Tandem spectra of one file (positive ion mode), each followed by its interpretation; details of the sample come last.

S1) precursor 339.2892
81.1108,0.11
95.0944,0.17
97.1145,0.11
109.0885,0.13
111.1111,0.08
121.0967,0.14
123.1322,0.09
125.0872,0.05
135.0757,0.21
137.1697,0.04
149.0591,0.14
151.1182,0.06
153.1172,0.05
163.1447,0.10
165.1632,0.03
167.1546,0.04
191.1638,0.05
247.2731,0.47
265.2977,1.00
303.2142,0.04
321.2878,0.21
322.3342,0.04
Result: The ion is C21H39O3+. A better scan would help confirm this. Some main peaks are unassigned, so the spectrum may be mixed. tR 60.5 min.

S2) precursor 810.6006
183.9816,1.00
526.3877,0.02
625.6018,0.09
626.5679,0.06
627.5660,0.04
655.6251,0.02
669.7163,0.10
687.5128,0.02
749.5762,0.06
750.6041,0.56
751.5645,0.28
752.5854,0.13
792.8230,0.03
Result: Tentative composition C46H85NO8P+. Some main peaks are unassigned, so the spectrum may be mixed. tR 58.8 min.

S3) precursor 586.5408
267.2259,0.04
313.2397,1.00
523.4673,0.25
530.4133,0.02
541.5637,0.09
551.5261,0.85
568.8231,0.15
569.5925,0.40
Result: Tentative composition C35H72NO5+. tR 59.9 min.

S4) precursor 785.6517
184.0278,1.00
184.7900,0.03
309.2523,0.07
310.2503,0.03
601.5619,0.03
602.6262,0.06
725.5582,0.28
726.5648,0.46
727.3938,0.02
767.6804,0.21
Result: Tentative composition C45H90N2O6P+. Another ion of the same compound would help confirm this. tR 59.4 min.

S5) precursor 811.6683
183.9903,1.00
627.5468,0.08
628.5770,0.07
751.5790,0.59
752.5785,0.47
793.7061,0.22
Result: Tentative composition C47H92N2O6P+. Another ion of the same compound would help confirm this. tR 59.9 min.

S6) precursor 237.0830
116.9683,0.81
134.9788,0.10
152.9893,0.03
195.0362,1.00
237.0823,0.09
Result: Likely calcium adduct ion: CaC8H21O3S+. tR 58.9 min.

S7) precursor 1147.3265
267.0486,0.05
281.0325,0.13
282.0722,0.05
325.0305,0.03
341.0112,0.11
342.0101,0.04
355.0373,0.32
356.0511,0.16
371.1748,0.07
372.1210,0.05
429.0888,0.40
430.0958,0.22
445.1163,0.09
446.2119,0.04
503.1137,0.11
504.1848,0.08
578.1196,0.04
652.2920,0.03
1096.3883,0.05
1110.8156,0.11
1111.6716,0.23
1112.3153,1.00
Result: Tentative composition C54H60NaO26+. tR 59.1 min.
Annotated peaks: 267.0486 C10H12NaO7+; 341.0112 C11H10NaO11+; 356.0511 C16H13NaO8+•; 445.1163 C13H26NaO15+; 503.1137 C31H19O7+

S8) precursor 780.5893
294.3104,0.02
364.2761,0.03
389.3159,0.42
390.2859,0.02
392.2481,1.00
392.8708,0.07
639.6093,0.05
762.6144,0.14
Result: Tentative composition C45H83NO7P+. tR 60.4 min.
Annotated peaks: 392.2481 C23H37O3P+•; 639.6093 C44H79O2+ (loss of CH4NO5P)

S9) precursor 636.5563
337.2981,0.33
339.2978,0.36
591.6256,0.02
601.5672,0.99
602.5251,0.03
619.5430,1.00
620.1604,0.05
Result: The ion is C39H74NO5+. A better scan would help confirm this. Some main peaks are unassigned, so the spectrum may be mixed. tR 58.4 min.

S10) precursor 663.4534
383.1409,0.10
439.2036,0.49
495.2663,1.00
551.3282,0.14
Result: Likely Tris(2,4-di-tert-butylphenyl)phosphate, CC(C)(C)c1ccc(OP(=O)(Oc2ccc(C(C)(C)C)cc2C(C)(C)C)Oc2ccc(C(C)(C)C)cc2C(C)(C)C)c(C(C)(C)C)c1 or a close isomer (C42H63O4P, [M+H]+). tR 60.0 min.
Possible structures for C42H63O4P [M+H]+ (probability): 0.43 Tris(2,4-di-tert-butylphenyl)phosphate, CC(C)(C)c1ccc(OP(=O)(Oc2ccc(C(C)(C)C)cc2C(C)(C)C)Oc2ccc(C(C)(C)C)cc2C(C)(C)C)c(C(C)(C)C)c1; 0.03 tris(3,5-ditert-butylphenyl) phosphate, CC(C)(C)c1cc(OP(=O)(Oc2cc(C(C)(C)C)cc(C(C)(C)C)c2)Oc2cc(C(C)(C)C)cc(C(C)(C)C)c2)cc(C(C)(C)C)c1; 0.54 something else
Annotated peaks: 383.1409 C22H24O4P+; 439.2036 C26H32O4P+; 495.2663 C30H40O4P+ (loss of C12H24); 551.3282 C34H48O4P+ (loss of C8H16)

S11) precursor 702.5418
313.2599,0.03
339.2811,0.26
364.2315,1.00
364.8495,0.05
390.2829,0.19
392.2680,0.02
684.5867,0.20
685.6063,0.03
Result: The ion is C39H77NO7P+. A better scan would help confirm this. tR 59.4 min.

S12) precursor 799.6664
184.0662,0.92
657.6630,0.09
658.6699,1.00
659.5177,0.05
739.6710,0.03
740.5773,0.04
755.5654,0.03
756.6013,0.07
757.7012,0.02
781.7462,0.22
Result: Tentative composition C46H92N2O6P+. Another ion of the same compound would help confirm this. tR 60.4 min.

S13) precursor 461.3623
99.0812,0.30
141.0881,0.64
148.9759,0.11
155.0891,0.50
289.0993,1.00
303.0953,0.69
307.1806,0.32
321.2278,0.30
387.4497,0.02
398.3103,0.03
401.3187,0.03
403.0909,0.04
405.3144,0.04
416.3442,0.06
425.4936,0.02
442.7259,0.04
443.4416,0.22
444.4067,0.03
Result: The ion is C29H49O4+. A better scan would help confirm this. Some main peaks are unassigned, so the spectrum may be mixed. tR 58.6 min.

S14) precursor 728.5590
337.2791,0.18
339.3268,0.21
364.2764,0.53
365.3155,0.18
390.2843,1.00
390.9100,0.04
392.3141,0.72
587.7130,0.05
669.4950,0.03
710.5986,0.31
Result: The ion is C41H79NO7P+. A better scan would help confirm this. tR 58.6 min.

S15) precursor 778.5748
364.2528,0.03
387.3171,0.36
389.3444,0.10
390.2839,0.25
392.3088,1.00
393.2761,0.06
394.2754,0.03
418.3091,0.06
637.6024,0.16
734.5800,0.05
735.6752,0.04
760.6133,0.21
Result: Tentatively the lipid PE 40:4 (C45H82NO8P, [M+H-H2O]+). tR 59.0 min.
Annotated peaks: 393.2761 C20H42O5P+; 418.3091 C22H45NO4P+

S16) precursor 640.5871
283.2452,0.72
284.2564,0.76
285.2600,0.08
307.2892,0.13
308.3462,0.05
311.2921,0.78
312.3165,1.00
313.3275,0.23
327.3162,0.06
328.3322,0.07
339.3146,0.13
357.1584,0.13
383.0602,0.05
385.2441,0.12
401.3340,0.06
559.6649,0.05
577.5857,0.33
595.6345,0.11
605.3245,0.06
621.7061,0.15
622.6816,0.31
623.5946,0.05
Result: Tentative composition C39H78NO5+. tR 60.3 min.

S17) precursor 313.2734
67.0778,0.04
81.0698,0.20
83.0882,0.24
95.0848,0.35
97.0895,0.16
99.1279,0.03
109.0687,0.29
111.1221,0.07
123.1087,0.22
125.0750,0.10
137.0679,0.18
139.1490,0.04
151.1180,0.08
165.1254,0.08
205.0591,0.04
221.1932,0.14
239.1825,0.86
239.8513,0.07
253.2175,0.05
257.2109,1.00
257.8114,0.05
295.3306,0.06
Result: The ion is C19H37O3+. Some main peaks are unassigned, so the spectrum may be mixed. tR 60.0 min.

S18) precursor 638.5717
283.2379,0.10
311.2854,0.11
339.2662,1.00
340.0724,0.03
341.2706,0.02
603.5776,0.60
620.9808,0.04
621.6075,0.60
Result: The ion is C39H76NO5+. A better scan would help confirm this. Some main peaks are unassigned, so the spectrum may be mixed. tR 60.6 min.

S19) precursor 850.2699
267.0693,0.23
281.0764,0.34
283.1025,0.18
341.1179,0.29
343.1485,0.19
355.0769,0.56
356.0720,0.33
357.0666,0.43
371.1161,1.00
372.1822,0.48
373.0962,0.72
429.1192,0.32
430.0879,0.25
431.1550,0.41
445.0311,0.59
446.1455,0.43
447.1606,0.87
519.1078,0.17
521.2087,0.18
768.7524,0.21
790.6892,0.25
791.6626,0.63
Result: Likely siloxane background ion. A better scan would help confirm this. tR 58.8 min.

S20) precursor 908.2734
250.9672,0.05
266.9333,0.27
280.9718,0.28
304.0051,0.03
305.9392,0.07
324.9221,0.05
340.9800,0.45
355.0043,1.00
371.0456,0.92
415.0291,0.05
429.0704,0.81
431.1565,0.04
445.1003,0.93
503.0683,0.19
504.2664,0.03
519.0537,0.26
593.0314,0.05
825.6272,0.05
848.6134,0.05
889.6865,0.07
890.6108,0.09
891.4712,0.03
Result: Likely siloxane background ion. A better scan would help confirm this. tR 60.3 min.

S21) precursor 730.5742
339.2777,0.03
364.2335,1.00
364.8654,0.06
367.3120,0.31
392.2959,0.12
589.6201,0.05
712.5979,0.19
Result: The ion is C41H81NO7P+. tR 60.0 min.

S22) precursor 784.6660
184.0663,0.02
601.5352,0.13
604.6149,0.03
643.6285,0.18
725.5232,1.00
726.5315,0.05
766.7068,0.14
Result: The ion is C46H90NO8+. A better scan would help confirm this. Some main peaks are unassigned, so the spectrum may be mixed. tR 60.6 min.

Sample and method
Organism: Mus musculus
Mass spectrometer: LTQ Orbitrap Velos Pro
Preparation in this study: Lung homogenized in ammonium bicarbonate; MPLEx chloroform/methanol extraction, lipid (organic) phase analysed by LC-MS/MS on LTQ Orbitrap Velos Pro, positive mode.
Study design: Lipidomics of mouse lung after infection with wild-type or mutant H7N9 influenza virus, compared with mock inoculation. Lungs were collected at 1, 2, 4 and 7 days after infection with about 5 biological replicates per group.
Material: lung
Treatment: mock inoculation (PBS)
Method: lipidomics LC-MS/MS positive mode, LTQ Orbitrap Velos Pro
Time: 7 days
Project: Mouse lung lipidomics response to a wild type infectious clone of H7N9 Influenza virus and mutants
Keywords: omics, lipidomics, H7N9
MassIVE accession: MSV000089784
